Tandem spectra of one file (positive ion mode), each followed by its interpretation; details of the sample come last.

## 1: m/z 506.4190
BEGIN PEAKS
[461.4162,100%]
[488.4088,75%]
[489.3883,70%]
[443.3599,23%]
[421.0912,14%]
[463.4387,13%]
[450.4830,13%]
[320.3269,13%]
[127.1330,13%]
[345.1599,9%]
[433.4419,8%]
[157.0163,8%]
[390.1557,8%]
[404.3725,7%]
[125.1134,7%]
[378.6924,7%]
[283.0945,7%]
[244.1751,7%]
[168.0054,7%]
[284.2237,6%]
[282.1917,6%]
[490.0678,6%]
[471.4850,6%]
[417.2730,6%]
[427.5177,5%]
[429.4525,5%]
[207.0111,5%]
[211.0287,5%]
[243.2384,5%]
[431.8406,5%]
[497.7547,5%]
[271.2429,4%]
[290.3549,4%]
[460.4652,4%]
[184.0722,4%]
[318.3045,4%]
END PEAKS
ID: Tentative composition C31H56NO4+. Eluted at 40.9 min.

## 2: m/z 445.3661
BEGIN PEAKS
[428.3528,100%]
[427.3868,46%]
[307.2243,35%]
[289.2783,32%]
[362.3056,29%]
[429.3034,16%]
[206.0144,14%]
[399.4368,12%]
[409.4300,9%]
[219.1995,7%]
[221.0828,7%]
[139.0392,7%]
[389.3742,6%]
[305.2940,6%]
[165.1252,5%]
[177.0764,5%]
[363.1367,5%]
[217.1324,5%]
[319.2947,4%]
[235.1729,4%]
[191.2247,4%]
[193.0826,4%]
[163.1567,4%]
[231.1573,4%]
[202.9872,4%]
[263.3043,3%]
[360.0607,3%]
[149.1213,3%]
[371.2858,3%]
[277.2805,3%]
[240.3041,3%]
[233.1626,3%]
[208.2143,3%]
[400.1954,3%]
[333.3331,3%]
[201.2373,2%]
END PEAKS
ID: Tentative composition C29H49O3+. This scan alone may not settle the call. Some main peaks are unassigned, so the spectrum may be mixed. Eluted at 41.0 min.

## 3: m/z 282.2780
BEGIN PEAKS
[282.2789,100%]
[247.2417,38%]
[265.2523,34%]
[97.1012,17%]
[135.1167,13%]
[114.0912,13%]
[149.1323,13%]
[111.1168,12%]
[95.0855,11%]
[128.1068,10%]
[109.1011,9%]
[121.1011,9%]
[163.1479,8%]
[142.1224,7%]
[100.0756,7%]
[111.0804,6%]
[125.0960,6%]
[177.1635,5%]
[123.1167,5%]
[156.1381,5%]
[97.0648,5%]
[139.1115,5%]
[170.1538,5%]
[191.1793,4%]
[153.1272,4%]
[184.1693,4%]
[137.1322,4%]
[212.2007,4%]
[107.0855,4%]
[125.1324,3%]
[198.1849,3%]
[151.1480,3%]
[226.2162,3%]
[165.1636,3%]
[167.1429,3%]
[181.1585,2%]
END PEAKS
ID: Tentatively the lipid FA 18:1 amide (C18H35NO, [M+H]+). Confidence 0.50. Eluted at 40.6 min.
Peaks: 95.0855 C7H11+; 97.0648 C6H9O+; 97.1012 C7H13+; 100.0756 C5H10NO+; 107.0855 C8H11+; 109.1011 C8H13+; 111.0804 C7H11O+; 111.1168 C8H15+; 114.0912 C6H12NO+; 121.1011 C9H13+; 123.1167 C9H15+; 125.0960 C8H13O+; 125.1324 C9H17+; 128.1068 C7H14NO+; 135.1167 C10H15+; 137.1322 C10H17+; 139.1115 C9H15O+; 142.1224 C8H16NO+; 149.1323 C11H17+; 151.1480 C11H19+; 153.1272 C10H17O+; 156.1381 C9H18NO+; 165.1636 C12H21+; 167.1429 C11H19O+; 170.1538 C10H20NO+; 181.1585 C12H21O+; 184.1693 C11H22NO+ loss of C7H14; 198.1849 C12H24NO+ loss of C6H12; 212.2007 C13H26NO+ loss of C5H10; 226.2162 C14H28NO+ loss of C4H8; 247.2417 C18H31+ loss of H2O + NH3; 265.2523 C18H33O+ loss of NH3; 282.2789 C18H36NO+ (precursor)

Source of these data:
Source: Mus musculus
Acquired on: LTQ Orbitrap Velos
Study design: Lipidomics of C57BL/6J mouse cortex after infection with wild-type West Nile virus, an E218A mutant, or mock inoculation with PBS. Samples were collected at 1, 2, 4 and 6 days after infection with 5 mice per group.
Sample metadata: material: brain cortex; method: LC-MS/MS lipidomics, positive mode, C18 150 mm; extract: MPLEx chloroform/methanol, lipid phase; strain: C57BL/6J; treatment: mock (PBS); time: 4 days
Data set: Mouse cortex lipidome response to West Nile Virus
Keywords: omics, lipidomics, WNV
